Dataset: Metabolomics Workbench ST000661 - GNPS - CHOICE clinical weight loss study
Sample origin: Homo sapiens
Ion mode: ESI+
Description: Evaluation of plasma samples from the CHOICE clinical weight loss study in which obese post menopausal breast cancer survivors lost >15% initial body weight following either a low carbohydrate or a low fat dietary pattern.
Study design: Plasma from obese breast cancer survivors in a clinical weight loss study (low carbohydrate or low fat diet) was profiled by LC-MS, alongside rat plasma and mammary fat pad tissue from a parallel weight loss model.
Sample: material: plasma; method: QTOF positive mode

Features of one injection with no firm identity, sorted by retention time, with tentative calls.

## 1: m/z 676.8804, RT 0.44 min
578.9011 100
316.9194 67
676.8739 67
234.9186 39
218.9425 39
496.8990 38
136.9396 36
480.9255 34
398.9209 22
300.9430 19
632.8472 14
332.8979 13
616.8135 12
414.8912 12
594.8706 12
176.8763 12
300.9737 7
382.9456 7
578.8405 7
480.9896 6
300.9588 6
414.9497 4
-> Likely inorganic or metal-containing ion. (p = 0.80)

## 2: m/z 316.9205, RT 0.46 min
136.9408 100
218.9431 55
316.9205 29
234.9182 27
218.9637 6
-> Reads as salt cluster ion (C4H9O8PNaK2+). (p = 0.97)

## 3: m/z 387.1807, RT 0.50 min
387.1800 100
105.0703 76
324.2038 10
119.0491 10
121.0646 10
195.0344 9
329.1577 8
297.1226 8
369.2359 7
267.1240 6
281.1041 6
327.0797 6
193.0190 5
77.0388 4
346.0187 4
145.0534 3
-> Ion formula probably C22H27O6+. This scan alone may not settle the call. (p = 0.71).
Chance of each structure for C22H26O6 [M+H]+: Cc1ccc(C2OC3COC(c4ccc(C)cc4)OC3C(C(O)CO)O2)cc1: 0.30; other: 0.70
Annotated peaks: 77.0388 C6H5+; 105.0703 C8H9+; 119.0491 C8H7O+; 121.0646 C8H9O+; 267.1240 C14H19O5+; 387.1800 precursor

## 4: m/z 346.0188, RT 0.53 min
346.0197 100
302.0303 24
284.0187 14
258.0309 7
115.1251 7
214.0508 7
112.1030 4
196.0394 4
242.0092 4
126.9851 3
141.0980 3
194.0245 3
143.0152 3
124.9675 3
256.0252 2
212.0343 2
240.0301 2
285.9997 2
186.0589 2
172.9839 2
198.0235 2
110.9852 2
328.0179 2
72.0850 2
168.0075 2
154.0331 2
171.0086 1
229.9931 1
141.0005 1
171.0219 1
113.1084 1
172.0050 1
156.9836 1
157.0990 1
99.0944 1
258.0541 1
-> Likely metal adduct ion. (p = 0.65)

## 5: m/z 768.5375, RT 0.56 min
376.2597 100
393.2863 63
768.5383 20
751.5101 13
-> Tentatively CC(C)(C)C(=O)Nc1cc(NC(=O)C(C)(C)C)cc(NC(=O)C(C)(C)C)c1 (C21H33N3O3, [2M+NH4]+). Another ion of the same compound would help confirm this. (p = 0.60).
Annotated peaks: 376.2597 C21H34N3O3+; 393.2863 C21H37N4O3+; 751.5101 C42H67N6O6+ (loss of NH3); 768.5383 precursor

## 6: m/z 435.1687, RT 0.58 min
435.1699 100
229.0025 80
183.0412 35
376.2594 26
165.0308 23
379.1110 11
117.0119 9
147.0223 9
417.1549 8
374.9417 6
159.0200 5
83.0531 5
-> Likely formula C19H32O7P2 ([M+H]+, ion C19H33O7P2+). Likely class: Benzene and substituted derivatives. This scan alone may not settle the call. (p = 0.87).
Chance of each structure for C19H32O7P2 [M+H]+: CC(C)(C)c1ccc(OP2OCC(CO)(COP(O)O)CO2)c(C(C)(C)C)c1 (in silico): 0.16; other: 0.84
Annotated peaks: 159.0200 C6H8O3P+; 165.0308 C5H10O4P+; 229.0025 C5H11O6P2+; 435.1699 precursor

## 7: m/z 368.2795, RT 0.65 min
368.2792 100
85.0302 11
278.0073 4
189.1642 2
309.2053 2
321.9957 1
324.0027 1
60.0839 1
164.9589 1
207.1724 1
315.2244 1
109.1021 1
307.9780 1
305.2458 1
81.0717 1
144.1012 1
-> Composition C21H38NO4+; not identified further. This scan alone may not settle the call.

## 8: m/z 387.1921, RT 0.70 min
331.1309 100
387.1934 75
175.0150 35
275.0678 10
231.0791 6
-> Ion formula probably C21H27N2O5+. This scan alone may not settle the call. (p = 0.69).
Annotated peaks: 275.0678 C13H11N2O5+; 331.1309 C17H19N2O5+ (loss of C4H8); 387.1934 precursor

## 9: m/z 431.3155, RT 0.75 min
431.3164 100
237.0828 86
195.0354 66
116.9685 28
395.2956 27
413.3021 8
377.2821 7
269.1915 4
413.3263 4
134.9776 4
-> Ion formula probably C27H43O4+. Much of the strong signal is not assigned to this ion.

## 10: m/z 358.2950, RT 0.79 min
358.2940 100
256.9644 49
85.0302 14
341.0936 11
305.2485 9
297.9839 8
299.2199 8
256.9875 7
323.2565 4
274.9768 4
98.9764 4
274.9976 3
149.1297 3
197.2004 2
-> Composition C20H40NO4+; not identified further. This scan alone may not settle the call.

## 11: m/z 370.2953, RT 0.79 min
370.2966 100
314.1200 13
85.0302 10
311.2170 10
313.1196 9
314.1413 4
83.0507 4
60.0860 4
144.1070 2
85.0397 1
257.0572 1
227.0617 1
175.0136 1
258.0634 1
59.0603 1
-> Ion formula probably C21H40NO4+. This scan alone may not settle the call.

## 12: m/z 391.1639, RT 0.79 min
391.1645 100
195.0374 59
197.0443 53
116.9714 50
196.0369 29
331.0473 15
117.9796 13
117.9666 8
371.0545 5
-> Ion formula probably C21H24N2NaO4+. Another ion of the same compound would help confirm this. (p = 0.69).
Annotated peaks: 195.0374 C6H8N2NaO4+; 196.0369 C10H7NNaO2+; 197.0443 C10H8NNaO2+•; 391.1645 precursor

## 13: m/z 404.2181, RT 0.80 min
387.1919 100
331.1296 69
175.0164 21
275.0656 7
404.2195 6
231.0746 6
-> Likely metal adduct ion. (p = 0.57)

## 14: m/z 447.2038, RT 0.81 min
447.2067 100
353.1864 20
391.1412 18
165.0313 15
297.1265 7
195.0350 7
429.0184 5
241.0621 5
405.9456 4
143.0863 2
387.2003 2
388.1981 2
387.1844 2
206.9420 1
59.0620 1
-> Neutral losses: C4H8 to 391.1412. Small ions: 143.0863 C11H11+. No confident formula. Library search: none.

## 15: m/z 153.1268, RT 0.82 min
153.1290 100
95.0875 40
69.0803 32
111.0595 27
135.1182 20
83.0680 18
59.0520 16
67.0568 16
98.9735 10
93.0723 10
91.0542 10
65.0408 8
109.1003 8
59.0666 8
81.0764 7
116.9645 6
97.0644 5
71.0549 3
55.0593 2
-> Neutral losses: C4H8 to 97.0644. No confident formula. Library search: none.
